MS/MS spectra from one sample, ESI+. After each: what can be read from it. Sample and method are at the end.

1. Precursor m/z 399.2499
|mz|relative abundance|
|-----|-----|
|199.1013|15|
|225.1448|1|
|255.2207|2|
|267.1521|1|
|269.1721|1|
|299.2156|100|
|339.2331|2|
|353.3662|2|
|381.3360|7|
Ion formula C18H40O7P+; adduct and structure open. This scan alone may not settle the call. Retention 33.7 min.

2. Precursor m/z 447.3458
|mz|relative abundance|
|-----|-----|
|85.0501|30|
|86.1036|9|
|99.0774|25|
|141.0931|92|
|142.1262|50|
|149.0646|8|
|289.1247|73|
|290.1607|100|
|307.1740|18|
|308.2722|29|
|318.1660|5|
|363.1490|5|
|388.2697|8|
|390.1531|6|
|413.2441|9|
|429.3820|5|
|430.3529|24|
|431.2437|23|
Best ion formula, uncertain: C28H47O4+. Much of the strong signal is not assigned to this ion. Retention 33.8 min.

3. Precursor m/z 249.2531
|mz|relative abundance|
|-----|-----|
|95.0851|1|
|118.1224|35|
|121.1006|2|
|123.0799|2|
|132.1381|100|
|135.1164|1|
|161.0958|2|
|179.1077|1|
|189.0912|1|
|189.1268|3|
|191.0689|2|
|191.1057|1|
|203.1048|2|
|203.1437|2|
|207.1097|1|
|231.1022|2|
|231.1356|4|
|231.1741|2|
Small ions: 132.1381 C7H18NO+, 118.1224 C6H16NO+. Retention 33.6 min.

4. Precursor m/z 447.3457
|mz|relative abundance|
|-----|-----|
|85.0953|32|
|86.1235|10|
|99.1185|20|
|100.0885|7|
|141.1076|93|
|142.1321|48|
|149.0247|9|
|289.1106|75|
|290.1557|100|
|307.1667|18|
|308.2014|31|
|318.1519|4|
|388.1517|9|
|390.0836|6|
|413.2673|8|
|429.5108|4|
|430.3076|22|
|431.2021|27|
Best ion formula, uncertain: C28H47O4+. Much of the strong signal is not assigned to this ion. Retention 33.3 min.

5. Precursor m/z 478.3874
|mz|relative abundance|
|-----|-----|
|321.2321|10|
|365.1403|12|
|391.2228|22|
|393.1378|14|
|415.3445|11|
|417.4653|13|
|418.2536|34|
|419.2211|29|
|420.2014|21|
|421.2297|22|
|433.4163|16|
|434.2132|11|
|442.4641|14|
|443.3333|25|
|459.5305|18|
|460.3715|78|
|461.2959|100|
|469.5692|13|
Best ion formula, uncertain: C29H52NO4+. Retention 33.7 min.

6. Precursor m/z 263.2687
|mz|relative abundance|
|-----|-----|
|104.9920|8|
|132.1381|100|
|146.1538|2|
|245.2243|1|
Best ion formula, uncertain: C14H35N2O2+. Confidence 0.74. Retention 33.7 min.
Fragment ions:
  132.1381 = C7H18NO+

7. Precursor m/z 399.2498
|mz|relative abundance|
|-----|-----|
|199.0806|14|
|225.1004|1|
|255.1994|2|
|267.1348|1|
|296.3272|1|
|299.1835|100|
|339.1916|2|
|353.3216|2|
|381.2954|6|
Ion formula C18H40O7P+; adduct and structure open. This scan alone may not settle the call. Retention 33.8 min.

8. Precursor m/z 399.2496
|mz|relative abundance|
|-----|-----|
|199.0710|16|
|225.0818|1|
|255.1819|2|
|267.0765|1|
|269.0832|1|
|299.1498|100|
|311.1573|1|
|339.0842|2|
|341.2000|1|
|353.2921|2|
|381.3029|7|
Best ion formula, uncertain: C21H31N6O2+. Confidence 0.62. Retention 33.3 min.
Fragment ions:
  299.1498 = C16H19N4O2+

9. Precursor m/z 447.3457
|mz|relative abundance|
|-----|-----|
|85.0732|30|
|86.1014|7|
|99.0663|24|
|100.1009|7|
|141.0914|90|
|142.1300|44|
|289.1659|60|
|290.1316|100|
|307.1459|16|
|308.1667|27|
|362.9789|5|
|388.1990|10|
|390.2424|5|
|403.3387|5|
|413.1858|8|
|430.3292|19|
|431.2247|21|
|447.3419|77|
Small ions: 141.0914 C8H13O2+, 99.0663 C3H7N4+. Retention 33.7 min.

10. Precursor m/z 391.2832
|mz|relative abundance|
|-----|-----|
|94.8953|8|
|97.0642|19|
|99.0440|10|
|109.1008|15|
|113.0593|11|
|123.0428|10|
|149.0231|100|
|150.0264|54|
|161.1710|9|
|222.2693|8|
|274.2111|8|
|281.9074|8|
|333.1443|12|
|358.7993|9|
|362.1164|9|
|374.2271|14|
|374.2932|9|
Ion C24H39O4+, likely [M+H]+ of C24H38O4; structure open. Confidence 0.81. Retention 33.8 min.
Fragment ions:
  97.0642 = C6H9O+
  99.0440 = C5H7O2+
  109.1008 = C8H13+
  113.0593 = C6H9O2+
  123.0428 = C7H7O2+
  149.0231 = C8H5O3+

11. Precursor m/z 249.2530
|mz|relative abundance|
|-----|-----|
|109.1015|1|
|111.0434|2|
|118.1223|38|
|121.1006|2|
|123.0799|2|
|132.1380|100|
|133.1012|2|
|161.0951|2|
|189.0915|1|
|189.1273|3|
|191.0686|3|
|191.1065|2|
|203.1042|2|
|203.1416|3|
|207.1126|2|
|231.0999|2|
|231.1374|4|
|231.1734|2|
Small ions: 132.1380 C7H18NO+, 118.1223 C6H16NO+. Retention 33.4 min.

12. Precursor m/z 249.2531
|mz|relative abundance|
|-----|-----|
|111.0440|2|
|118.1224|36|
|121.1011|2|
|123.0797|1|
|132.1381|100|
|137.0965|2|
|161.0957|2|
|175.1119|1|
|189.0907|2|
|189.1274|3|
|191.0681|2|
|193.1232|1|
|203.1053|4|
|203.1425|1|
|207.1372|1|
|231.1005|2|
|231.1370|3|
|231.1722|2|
Small ions: 132.1381 C7H18NO+, 118.1224 C6H16NO+. Retention 33.7 min.

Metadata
Source: Homo sapiens
Mass spectrometer: LTQ Velos ETD
Clinical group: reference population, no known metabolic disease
Method: LC-MS/MS lipidomics positive mode
Material: blood plasma
Dataset: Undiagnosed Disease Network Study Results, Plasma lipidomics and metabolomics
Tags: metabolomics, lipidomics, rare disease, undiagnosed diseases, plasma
